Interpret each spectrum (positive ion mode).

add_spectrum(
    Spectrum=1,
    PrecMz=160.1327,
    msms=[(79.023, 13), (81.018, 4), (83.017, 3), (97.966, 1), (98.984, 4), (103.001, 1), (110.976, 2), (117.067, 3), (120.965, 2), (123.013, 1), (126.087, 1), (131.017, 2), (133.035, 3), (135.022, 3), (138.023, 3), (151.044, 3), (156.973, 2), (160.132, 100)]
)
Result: Tentative composition C8H18NO2+. This scan alone may not settle the call. Elutes at 21 s.

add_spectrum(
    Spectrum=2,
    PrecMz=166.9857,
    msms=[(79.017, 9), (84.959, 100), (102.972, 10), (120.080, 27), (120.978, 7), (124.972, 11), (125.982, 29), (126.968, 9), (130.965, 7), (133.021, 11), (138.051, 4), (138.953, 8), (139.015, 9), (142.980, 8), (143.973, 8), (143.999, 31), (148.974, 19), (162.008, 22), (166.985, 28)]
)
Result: Likely inorganic or metal-containing ion. Estimated probability 0.80. Elutes at 87 s.

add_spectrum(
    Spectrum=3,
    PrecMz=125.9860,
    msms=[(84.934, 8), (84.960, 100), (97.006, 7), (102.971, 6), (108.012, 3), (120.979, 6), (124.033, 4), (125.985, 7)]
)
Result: Likely calcium adduct ion: CaC3H4NO2+. Estimated probability 0.65. Elutes at 39 s.

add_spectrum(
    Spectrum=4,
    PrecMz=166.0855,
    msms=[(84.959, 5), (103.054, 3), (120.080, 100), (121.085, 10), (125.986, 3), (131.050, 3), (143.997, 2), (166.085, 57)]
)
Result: Likely Phenylalanine, NC(Cc1ccccc1)C(=O)O (C9H11NO2, [M+H]+). Class: Carboxylic acids and derivatives. This scan alone may not settle the call. Estimated probability 0.90. Elutes at 69 s.
Peak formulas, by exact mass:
166.085 C9H12NO2+ precursor
120.080 C8H10N+ phenylalanine immonium
Ranked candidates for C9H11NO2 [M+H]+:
Phenylalanine, NC(Cc1ccccc1)C(=O)O (90%)
none of these (10%)

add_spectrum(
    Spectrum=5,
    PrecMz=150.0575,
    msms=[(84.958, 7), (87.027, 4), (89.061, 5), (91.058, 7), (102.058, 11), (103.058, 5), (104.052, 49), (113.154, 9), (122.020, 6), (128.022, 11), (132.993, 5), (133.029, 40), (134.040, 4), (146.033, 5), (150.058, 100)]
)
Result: Likely Methionine, CSCCC(N)C(=O)O (C5H11NO2S, [M+H]+). Elutes at 22 s.

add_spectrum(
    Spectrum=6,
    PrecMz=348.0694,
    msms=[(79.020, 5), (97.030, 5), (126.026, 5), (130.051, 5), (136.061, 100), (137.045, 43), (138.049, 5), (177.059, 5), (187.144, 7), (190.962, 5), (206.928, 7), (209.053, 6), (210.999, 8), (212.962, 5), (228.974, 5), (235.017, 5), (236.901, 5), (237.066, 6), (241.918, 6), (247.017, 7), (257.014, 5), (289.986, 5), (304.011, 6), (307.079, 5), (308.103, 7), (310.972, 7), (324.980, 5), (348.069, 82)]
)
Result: Tentatively adenosine 5'-monophosphate, Nc1ncnc2c1ncn2C1OC(COP(=O)(O)O)C(O)C1O or a related isomer (C10H14N5O7P, [M+H]+). Estimated probability 0.68. Elutes at 29 s.
Ranked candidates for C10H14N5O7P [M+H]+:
adenosine 5'-monophosphate, Nc1ncnc2c1ncn2C1OC(COP(=O)(O)O)C(O)C1O (26%)
2'-Adenylic acid, Nc1ncnc2c1ncn2C1OC(CO)C(O)C1OP(=O)(O)O (17%)
3'-AMP, Nc1ncnc2c1ncn2C1OC(CO)C(OP(=O)(O)O)C1O (5%)
N=c1ncn(C2OC(COP(=O)(O)O)C(O)C2O)c2nc[nH]c12 (3%)
none of these (49%)

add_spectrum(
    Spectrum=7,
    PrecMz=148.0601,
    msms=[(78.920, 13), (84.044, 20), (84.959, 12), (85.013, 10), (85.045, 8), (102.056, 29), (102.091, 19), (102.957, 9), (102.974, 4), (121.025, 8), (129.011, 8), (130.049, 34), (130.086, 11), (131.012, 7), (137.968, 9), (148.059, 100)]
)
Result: Ion C5H10NO4+, likely [M+H]+ of C5H9NO4; structure open. Elutes at 28 s.

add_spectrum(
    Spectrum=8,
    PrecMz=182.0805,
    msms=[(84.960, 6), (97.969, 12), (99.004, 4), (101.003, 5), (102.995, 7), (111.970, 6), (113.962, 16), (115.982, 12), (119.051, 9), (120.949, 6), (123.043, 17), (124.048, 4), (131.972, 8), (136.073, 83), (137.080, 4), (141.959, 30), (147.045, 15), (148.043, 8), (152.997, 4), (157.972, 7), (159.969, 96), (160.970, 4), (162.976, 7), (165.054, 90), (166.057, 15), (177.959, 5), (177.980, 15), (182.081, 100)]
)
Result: Composition C9H12NO3+; not identified further. Elutes at 36 s.

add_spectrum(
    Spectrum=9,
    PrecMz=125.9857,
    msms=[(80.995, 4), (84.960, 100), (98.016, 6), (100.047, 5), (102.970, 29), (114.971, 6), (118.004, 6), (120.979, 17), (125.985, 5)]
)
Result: Likely calcium adduct ion: CaC3H4NO2+. Estimated probability 0.65. Elutes at 85 s.

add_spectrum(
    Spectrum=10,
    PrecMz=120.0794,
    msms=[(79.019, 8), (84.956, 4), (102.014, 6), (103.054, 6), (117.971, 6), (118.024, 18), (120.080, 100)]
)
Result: Precursor loses NH3 to 103.054. Small ions: 103.054 C8H7+. Formula: undetermined. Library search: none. Elutes at 81 s.

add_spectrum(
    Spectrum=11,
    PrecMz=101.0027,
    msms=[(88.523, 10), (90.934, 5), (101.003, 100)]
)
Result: Tentative composition C2H6NaOS+. May be an in-source fragment. Elutes at 83 s.

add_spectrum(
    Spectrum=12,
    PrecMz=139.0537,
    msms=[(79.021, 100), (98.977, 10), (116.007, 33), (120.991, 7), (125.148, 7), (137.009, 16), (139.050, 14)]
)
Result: Ion C3H11N2O2S+, likely [M+H]+ of C3H10N2O2S; structure open. This scan alone may not settle the call. Estimated probability 0.84. Elutes at 39 s.
Peak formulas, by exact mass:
79.021 C2H7OS+ (CH4N2O lost)

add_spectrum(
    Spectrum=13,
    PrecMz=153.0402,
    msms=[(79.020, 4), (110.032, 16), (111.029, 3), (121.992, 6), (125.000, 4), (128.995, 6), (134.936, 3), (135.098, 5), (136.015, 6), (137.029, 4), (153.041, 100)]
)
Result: Tentative composition C5H5N4O2+. Elutes at 30 s.

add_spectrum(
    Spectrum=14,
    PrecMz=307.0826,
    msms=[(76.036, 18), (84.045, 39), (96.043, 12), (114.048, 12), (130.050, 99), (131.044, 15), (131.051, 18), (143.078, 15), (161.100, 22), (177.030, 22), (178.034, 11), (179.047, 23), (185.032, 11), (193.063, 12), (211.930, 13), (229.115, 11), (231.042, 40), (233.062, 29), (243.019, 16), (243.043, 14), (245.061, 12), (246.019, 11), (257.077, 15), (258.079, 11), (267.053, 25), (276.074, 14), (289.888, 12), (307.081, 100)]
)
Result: Tentative composition C8H15N6O5S+. May be an in-source fragment. Estimated probability 0.53. Elutes at 50 s.
Peak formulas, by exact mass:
307.081 C8H15N6O5S+ precursor
243.019 C7H7N4O4S+ (CH8N2O lost)
179.047 C5H11N2O3S+
131.044 C4H7N2O3+
130.050 C5H8NO3+
84.045 C4H6NO+

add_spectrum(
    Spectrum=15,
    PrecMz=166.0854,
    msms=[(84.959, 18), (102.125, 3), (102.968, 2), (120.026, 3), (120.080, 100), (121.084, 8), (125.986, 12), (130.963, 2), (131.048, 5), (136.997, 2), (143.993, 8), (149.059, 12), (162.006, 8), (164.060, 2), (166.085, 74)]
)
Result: Likely Phenylalanine, NC(Cc1ccccc1)C(=O)O (C9H11NO2, [M+H]+). Class: Carboxylic acids and derivatives. This scan alone may not settle the call. Estimated probability 0.87. Elutes at 44 s.
Peak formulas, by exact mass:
166.085 C9H12NO2+ precursor
149.059 C9H9O2+ (NH3 lost)
131.048 C9H7O+ (H2O + NH3 lost)
120.080 C8H10N+ phenylalanine immonium
Ranked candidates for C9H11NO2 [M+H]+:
Phenylalanine, NC(Cc1ccccc1)C(=O)O (87%)
none of these (13%)

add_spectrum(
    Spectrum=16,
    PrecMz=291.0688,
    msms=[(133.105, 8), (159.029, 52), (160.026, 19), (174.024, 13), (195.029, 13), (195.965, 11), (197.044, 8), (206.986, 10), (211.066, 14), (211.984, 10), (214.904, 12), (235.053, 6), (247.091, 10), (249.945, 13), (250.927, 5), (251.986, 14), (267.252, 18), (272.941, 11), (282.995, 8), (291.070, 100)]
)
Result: Tentative composition C10H12N4NaO5+. Another ion of the same compound would help confirm this. Elutes at 64 s.

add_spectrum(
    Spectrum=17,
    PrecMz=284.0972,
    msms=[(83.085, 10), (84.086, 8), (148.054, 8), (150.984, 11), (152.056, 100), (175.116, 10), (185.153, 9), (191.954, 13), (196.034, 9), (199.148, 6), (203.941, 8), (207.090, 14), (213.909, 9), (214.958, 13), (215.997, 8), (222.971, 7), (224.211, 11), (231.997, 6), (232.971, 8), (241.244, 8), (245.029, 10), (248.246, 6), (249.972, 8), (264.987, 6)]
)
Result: Ion C10H14N5O5+, likely [M+H]+ of C10H13N5O5; structure open. This scan alone may not settle the call. Estimated probability 0.84. Elutes at 44 s.
Peak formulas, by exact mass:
196.034 C7H6N3O4+ (C3H8N2O lost)
152.056 C5H6N5O+
83.085 C6H11+

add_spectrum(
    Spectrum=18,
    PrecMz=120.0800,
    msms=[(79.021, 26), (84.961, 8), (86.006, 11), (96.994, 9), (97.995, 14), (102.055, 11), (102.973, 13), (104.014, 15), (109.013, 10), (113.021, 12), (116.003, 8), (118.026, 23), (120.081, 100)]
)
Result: Tentative composition C8H10N+. This scan alone may not settle the call. Elutes at 41 s.

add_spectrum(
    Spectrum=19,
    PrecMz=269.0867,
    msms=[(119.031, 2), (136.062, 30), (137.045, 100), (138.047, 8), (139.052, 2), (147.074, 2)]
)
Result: Likely Inosine, O=c1nc[nH]c2c1ncn2C1OC(CO)C(O)C1O (C10H12N4O5, [M+H]+). Class: Purine nucleosides. Estimated probability 0.90. Elutes at 51 s.
Peak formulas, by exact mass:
137.045 C5H5N4O+ from *n1cnc2c(=O)nc[nH]c21
Ranked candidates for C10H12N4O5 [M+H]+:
Inosine, O=c1nc[nH]c2c1ncn2C1OC(CO)C(O)C1O (90%)
none of these (10%)

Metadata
Organism or sample type: Mus musculus
MS platform: maXis
Title: CalTech murine model autism study
